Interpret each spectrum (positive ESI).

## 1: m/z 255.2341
103.0748 = 100.0 "C5H11O2+ (loss of C11H20)"
117.0899 = 42.7 "C6H13O2+ (loss of C10H18)"
123.0867 = 24.0
125.0954 = 27.1 "C8H13O+ (loss of C8H18O)"
125.9664 = 30.2
131.1060 = 41.7 "C7H15O2+ (loss of C9H16)"
135.1159 = 29.2 "C10H15+ (loss of C6H16O2)"
145.1209 = 56.2 "C8H17O2+ (loss of C8H14)"
149.1179 = 34.4
153.1265 = 33.3 "C10H17O+ (loss of C6H14O)"
153.1630 = 25.0 "C11H21+ (loss of C5H10O2)"
159.1353 = 41.7 "C9H19O2+ (loss of C7H12)"
187.1730 = 40.6
219.2149 = 35.4
Assignment: Best ion formula, uncertain: C16H31O2+. Retention 58 s.
Ranked candidates for C16H30O2 [M+H]+: Citronellyl hexanoate, CCCCCC(=O)OCCC(C)CCC=C(C)C (5%); Pentanoic acid, 10-undecenyl ester, C=CCCCCCCCCCOC(=O)CCCC (4%); not listed (91%)

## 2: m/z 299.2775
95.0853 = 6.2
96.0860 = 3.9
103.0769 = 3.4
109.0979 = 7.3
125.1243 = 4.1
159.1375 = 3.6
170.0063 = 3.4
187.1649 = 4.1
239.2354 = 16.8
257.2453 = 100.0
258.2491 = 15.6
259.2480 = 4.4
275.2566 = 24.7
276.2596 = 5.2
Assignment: Best ion formula, uncertain: C18H36NO2+. The selected precursor is its M+1 isotope peak. Retention 66 s.

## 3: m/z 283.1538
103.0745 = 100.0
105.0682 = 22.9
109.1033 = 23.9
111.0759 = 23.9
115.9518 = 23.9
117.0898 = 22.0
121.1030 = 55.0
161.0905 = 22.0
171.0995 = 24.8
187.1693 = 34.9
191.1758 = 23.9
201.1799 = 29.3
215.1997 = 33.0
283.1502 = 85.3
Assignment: Best ion formula, uncertain: C15H23O5+. Much of the strong signal is not assigned to this ion. Retention 127 s.

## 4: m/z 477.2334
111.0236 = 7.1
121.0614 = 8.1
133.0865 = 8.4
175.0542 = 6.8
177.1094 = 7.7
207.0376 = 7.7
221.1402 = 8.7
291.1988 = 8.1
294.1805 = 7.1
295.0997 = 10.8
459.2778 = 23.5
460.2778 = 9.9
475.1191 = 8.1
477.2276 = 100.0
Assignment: Best ion formula, uncertain: C20H38NaO11+. Another ion of the same compound would help confirm this. Retention 153 s.

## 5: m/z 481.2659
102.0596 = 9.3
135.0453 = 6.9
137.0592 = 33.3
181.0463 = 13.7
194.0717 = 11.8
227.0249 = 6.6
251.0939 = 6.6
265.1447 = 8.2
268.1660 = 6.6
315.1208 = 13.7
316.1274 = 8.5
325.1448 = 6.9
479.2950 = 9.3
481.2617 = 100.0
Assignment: Best ion formula, uncertain: C20H42NaO11+. Another ion of the same compound would help confirm this. Retention 159 s.

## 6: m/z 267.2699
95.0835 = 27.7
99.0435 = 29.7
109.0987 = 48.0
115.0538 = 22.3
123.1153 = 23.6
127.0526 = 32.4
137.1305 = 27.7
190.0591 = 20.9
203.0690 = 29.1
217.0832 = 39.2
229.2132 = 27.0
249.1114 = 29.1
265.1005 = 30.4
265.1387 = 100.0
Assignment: Best ion formula, uncertain: C18H35O+. A better scan would help confirm this. Retention 167 s.

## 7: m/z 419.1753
115.0532 = 18.8 "C9H7+"
145.0651 = 14.8 "C10H9O+"
152.0480 = 14.0
167.0681 = 17.3 "C9H11O3+"
173.0552 = 24.4
190.0581 = 21.8
205.0855 = 100.0 "C12H13O3+"
206.0907 = 16.2
217.0863 = 40.2 "C13H13O3+"
236.0940 = 18.4
247.0943 = 14.8 "C14H15O4+ (loss of C8H12O4)"
265.1020 = 13.6
330.1069 = 17.7
383.1492 = 20.7 "C22H23O6+ (loss of 2 H2O)"
Assignment: [M+H]+ of C22H26O8; best candidate, uncertain: syringaresinol, COc1cc(C2OCC3C(c4cc(OC)c(O)c(OC)c4)OCC23)cc(OC)c1O. Retention 167 s.
Ranked candidates for C22H26O8 [M+H]+: syringaresinol, COc1cc(C2OCC3C(c4cc(OC)c(O)c(OC)c4)OCC23)cc(OC)c1O (61%); not listed (39%)

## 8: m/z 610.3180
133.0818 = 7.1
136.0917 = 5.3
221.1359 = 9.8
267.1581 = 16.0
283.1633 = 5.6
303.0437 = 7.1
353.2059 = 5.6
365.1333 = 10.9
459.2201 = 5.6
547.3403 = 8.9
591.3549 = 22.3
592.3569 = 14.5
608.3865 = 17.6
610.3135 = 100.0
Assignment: Best ion formula, uncertain: C38H44NO6+. Another ion of the same compound would help confirm this. Retention 170 s.

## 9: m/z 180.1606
101.0948 = 16.5 "C6H13O+ (loss of C2H9NO2)"
107.0696 = 67.9 "C4H11O3+ (loss of C4H11N)"
135.0454 = 6.6
140.0467 = 4.9
145.1219 = 7.7 "C8H17O2+ (loss of H2O + NH3)"
147.0429 = 19.5
153.0525 = 7.9
154.0760 = 7.9
160.0732 = 5.1
160.1324 = 4.9
161.0580 = 20.3
162.0644 = 7.5
163.1314 = 100.0 "C8H19O3+ (loss of NH3)"
164.1351 = 13.0
Assignment: Best ion formula, uncertain: C8H22NO3+. Retention 173 s.

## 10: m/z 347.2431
131.0712 = 3.6
133.0836 = 5.2 "C6H13O3+"
137.0581 = 11.0
139.0462 = 2.9
149.0572 = 3.9
151.0706 = 3.6
155.0994 = 4.4
163.0744 = 3.4
177.0900 = 3.6
181.0460 = 3.2
185.1146 = 100.0
186.1170 = 15.0
235.0755 = 3.3
314.1899 = 2.8
Assignment: Best ion formula, uncertain: C16H36NaO6+. A better scan would help confirm this. Retention 175 s.

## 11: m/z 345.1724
105.0325 = 8.7 "C7H5O+"
133.0654 = 6.7 "C9H9O+"
137.0593 = 41.3 "C8H9O2+"
138.0626 = 6.9
151.0754 = 4.2 "C9H11O2+ (loss of C11H14O3)"
163.0747 = 44.5 "C10H11O2+ (loss of C10H14O3)"
164.0763 = 9.3
177.0916 = 4.7 "C11H13O2+ (loss of C9H12O3)"
181.0502 = 10.4 "C9H9O4+ (loss of C11H16O)"
185.1140 = 100.0 "C10H17O3+ (loss of C10H8O2)"
186.1168 = 11.2
295.1302 = 7.1 "C19H19O3+ (loss of CH6O2)"
325.0899 = 6.7
327.1566 = 5.3 "C20H23O4+ (loss of H2O)"
Assignment: Best ion formula, uncertain: C20H25O5+. A better scan would help confirm this. Retention 178 s.
Ranked candidates: Secoisolariciresinol, COc1cc(CC(CO)C(CO)Cc2ccc(O)c(OC)c2)ccc1O as [M+H-H2O]+ (17%); 3,4-Divanillyltetrahydrofuran, COc1cc(CC2COCC2Cc2ccc(O)c(OC)c2)ccc1O as [M+H]+ (6%); not listed (77%)

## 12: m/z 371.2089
107.0862 = 17.3 "C8H11+"
109.1003 = 39.5 "C8H13+"
121.1008 = 19.3 "C9H13+"
133.1007 = 97.5 "C10H13+"
135.0798 = 14.4 "C9H11O+"
135.1138 = 13.2
137.0952 = 63.8 "C9H13O+"
174.1321 = 14.8
191.1416 = 100.0 "C13H19O+ (loss of C6H12O6)"
209.1512 = 44.0 "C13H21O2+ (loss of C6H10O5)"
211.1684 = 64.6 "C13H23O2+ (loss of C6H8O5)"
237.1430 = 13.2
348.1636 = 33.7
369.2217 = 17.3
Assignment: Best ion formula, uncertain: C19H31O7+. Retention 180 s.

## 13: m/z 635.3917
133.0852 = 100.0 "C6H13O3+"
177.1123 = 69.7 "C8H17O4+"
221.1367 = 45.5 "C10H21O5+"
223.1505 = 25.4 "C10H23O5+"
265.1643 = 26.6 "C12H25O6+"
283.1711 = 15.2 "C12H27O7+"
309.1872 = 12.3 "C14H29O7+"
327.1972 = 11.1
353.2137 = 14.8 "C16H33O8+"
397.2462 = 41.4
415.2429 = 11.9
441.2764 = 18.0
547.3290 = 11.9 "C24H51O13+ (loss of C4H8O2)"
591.3585 = 17.6 "C26H55O14+ (loss of C2H4O)"
Assignment: [M+H]+ of C28H58O15; a weak lead is HO-PEG14-OH, OCCOCCOCCOCCOCCOCCOCCOCCOCCOCCOCCOCCOCCOCCO or something close to it. Retention 181 s.
Ranked candidates for C28H58O15 [M+H]+: HO-PEG14-OH, OCCOCCOCCOCCOCCOCCOCCOCCOCCOCCOCCOCCOCCOCCO (43%); not listed (57%)

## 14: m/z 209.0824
103.0534 = 14.7 "C8H7+ (loss of C3H6O4)"
105.0703 = 21.6 "C8H9+ (loss of C3H4O4)"
121.0642 = 19.7 "C8H9O+ (loss of C3H4O3)"
131.0474 = 18.9 "C9H7O+ (loss of C2H6O3)"
145.0275 = 22.0 "C9H5O2+ (loss of C2H8O2)"
149.0583 = 25.1 "C9H9O2+ (loss of C2H4O2)"
177.0536 = 100.0 "C10H9O3+ (loss of CH4O)"
181.0478 = 13.1 "C9H9O4+ (loss of C2H4)"
181.0833 = 17.0 "C10H13O3+ (loss of CO)"
182.0917 = 14.3
191.0685 = 60.6 "C11H11O3+ (loss of H2O)"
192.0735 = 12.7
194.0572 = 29.7
209.0801 = 96.1 "precursor"
Assignment: Likely Sinapaldehyde, COc1cc(C=CC=O)cc(OC)c1O or a close isomer (C11H12O4, [M+H]+). Retention 182 s.
Ranked candidates for C11H12O4 [M+H]+: Sinapaldehyde, COc1cc(C=CC=O)cc(OC)c1O (44%); not listed (56%)

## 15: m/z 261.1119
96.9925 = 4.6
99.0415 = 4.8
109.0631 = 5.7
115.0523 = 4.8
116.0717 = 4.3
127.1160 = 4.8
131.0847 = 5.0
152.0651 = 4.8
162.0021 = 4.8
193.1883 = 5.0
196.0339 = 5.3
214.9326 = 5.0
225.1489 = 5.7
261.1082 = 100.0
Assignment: Best ion formula, uncertain: C13H18NaO4+. Another ion of the same compound would help confirm this. Retention 233 s.

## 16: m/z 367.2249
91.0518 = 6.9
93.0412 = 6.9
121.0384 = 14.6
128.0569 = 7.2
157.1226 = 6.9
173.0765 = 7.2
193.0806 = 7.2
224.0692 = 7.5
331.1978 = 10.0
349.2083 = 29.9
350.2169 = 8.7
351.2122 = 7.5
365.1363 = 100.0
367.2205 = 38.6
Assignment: Best ion formula, uncertain: C22H32NaO3+. Another ion of the same compound would help confirm this. Much of the strong signal is not assigned to this ion. Retention 278 s.

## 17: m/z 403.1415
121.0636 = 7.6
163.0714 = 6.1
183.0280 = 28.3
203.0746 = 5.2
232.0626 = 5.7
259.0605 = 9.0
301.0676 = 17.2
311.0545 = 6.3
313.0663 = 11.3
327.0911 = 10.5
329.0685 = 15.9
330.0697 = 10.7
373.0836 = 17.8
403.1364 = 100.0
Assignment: Best ion formula, uncertain: C21H23O8+. Retention 281 s.

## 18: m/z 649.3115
111.0482 = 10.2
127.0750 = 14.4 "C7H11O2+"
155.0680 = 24.8 "C8H11O3+"
168.1014 = 7.3
173.0807 = 9.2 "C8H13O4+"
333.6972 = 7.8
337.1019 = 14.8
365.1326 = 10.5
408.9224 = 7.1
442.2604 = 7.8
498.7072 = 7.3
605.2789 = 10.9 "C28H45O14+ (loss of C2H4O)"
607.2764 = 8.0
649.3030 = 100.0 "precursor"
Assignment: Best ion formula, uncertain: C30H49O15+. Another ion of the same compound would help confirm this. Retention 289 s.

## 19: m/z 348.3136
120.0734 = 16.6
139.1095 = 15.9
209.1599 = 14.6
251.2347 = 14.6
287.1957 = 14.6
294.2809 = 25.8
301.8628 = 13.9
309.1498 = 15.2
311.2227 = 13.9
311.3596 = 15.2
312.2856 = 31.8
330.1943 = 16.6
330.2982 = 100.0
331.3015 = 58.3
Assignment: Best ion formula, uncertain: C19H42NO4+. Another ion of the same compound would help confirm this. Retention 299 s.

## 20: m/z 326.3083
95.0824 = 10.8
101.0605 = 10.8 "C5H9O2+"
267.2678 = 11.4 "C18H35O+ (loss of C2H5NO)"
268.2609 = 17.9 "C17H34NO+ (loss of C3H6O)"
285.2774 = 80.5 "C18H37O2+ (loss of C2H3N)"
286.2795 = 20.6
291.2734 = 8.9
303.2927 = 14.4
304.2897 = 7.3
308.2927 = 100.0 "C20H38NO+ (loss of H2O)"
309.2968 = 15.7
324.1648 = 7.6
324.3282 = 7.6
326.3064 = 27.4 "precursor"
Assignment: Best ion formula, uncertain: C20H40NO2+. Retention 316 s.

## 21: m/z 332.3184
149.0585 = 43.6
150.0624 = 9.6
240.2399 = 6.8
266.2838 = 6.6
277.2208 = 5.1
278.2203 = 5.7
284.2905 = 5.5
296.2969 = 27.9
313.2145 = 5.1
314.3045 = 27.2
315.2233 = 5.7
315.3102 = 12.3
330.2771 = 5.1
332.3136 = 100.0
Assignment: Best ion formula, uncertain: C19H42NO3+. A better scan would help confirm this. Retention 320 s.

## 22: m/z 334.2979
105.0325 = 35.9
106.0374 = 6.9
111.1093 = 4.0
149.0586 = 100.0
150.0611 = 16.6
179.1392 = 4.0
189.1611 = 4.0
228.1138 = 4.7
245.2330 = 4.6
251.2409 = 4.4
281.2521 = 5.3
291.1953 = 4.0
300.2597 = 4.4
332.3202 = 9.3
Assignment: Best ion formula, uncertain: C18H40NO4+. Another ion of the same compound would help confirm this. Retention 328 s.

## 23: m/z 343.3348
105.0325 = 4.6
127.1115 = 2.5
163.0750 = 17.8
188.0226 = 2.4
205.1139 = 2.4
211.1052 = 3.0
227.2319 = 2.5
282.2778 = 94.0 "C18H36NO+ (loss of C2H7NO)"
283.2813 = 10.5
284.2863 = 2.9
314.2041 = 2.5
326.3024 = 14.8 "C20H40NO2+ (loss of NH3)"
327.3027 = 4.5 "C19H39N2O2+ (loss of CH4)"
343.3307 = 100.0 "precursor"
Assignment: Best ion formula, uncertain: C20H43N2O2+. Retention 330 s.
Ranked candidates for C20H42N2O2 [M+H]+: N-[2-(2-hydroxyethylamino)ethyl]hexadecanamide, CCCCCCCCCCCCCCCC(=O)NCCNCCO (13%); 2-(hexadecanoylamino)-N,N-dimethylethanamine oxide, CCCCCCCCCCCCCCCC(=O)NCC[N+](C)(C)[O-] (4%); not listed (83%)

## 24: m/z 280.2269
95.0839 = 6.7
135.0408 = 8.0
135.1159 = 8.6 "C10H15+ (loss of C5H16NNaO2)"
137.1328 = 6.4 "C10H17+ (loss of C5H14NNaO2)"
164.1499 = 6.1
168.9271 = 7.0
172.9954 = 8.3
174.1479 = 6.1 "C9H20NO2+ (loss of C6H11Na)"
202.1662 = 8.6
243.1794 = 6.1
243.2166 = 6.1
261.1758 = 6.4
263.2297 = 6.4
280.2230 = 100.0 "precursor"
Assignment: Best ion formula, uncertain: C15H31NNaO2+. Another ion of the same compound would help confirm this. Retention 330 s.

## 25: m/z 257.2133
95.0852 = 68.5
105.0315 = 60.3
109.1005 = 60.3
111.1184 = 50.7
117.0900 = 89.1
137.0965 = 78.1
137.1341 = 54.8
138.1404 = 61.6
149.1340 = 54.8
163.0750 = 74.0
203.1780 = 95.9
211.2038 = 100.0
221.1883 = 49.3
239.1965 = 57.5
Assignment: Best ion formula, uncertain: C15H29O3+. Retention 336 s.

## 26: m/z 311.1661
91.0539 = 5.2 "C7H7+"
103.0746 = 6.7 "C5H11O2+"
113.0988 = 5.7
117.0671 = 8.4
118.0768 = 5.9
135.0431 = 100.0 "C8H7O2+ (loss of C12H16O)"
136.0461 = 8.6
138.0517 = 6.7
146.0715 = 7.9
161.0953 = 60.5 "C11H13O+ (loss of C9H10O2)"
193.1174 = 10.1
261.2209 = 6.2
263.1976 = 8.4
311.1617 = 7.7 "precursor"
Assignment: [M+H]+ of C20H22O3; best candidate, uncertain: Avobenzone, COc1ccc(C(=O)CC(=O)c2ccc(C(C)(C)C)cc2)cc1. A better scan would help confirm this. Retention 359 s.
Ranked candidates for C20H22O3 [M+H]+: Avobenzone, COc1ccc(C(=O)CC(=O)c2ccc(C(C)(C)C)cc2)cc1 (51%); 1-(3-tert-butylphenyl)-3-(4-methoxyphenyl)propane-1,3-dione, COc1ccc(C(=O)CC(=O)c2cccc(C(C)(C)C)c2)cc1 (9%); not listed (40%)

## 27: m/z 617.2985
105.0324 = 13.1
107.0852 = 6.0 "C8H11+"
111.0403 = 8.8 "C4H8NaO2+"
123.0420 = 5.5
129.0510 = 6.2 "C4H10NaO3+"
133.1002 = 6.2 "C10H13+"
199.0986 = 6.9
261.2015 = 6.2 "C14H29O4+"
274.1630 = 5.7
356.2548 = 5.5
402.2213 = 5.5
404.2239 = 5.7
614.3420 = 5.7
617.2899 = 100.0 "precursor"
Assignment: Best ion formula, uncertain: C31H46NaO11+. Another ion of the same compound would help confirm this. Retention 366 s.

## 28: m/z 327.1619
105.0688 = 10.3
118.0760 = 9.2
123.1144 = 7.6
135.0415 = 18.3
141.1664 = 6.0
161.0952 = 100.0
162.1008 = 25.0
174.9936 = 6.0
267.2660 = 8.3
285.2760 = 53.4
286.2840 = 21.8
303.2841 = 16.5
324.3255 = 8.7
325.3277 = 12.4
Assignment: Best ion formula, uncertain: C20H23O4+. Retention 379 s.

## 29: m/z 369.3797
116.0760 = 0.6
144.0893 = 0.6
314.2604 = 0.9
319.9355 = 0.5
324.3235 = 14.9 "C21H42NO+ (loss of C2H7N)"
325.3272 = 1.9
367.1290 = 0.9
369.3825 = 100.0 "precursor"
Assignment: Best ion formula, uncertain: C23H49N2O+. A better scan would help confirm this. Retention 382 s.
Ranked candidates for C23H48N2O [M+H]+: Stearamidopropyl dimethylamine, CCCCCCCCCCCCCCCCCC(=O)NCCCN(C)C (50%); not listed (50%)

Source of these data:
Source: Homo sapiens
MS platform: maXis
This injection: material: skin swab
Title: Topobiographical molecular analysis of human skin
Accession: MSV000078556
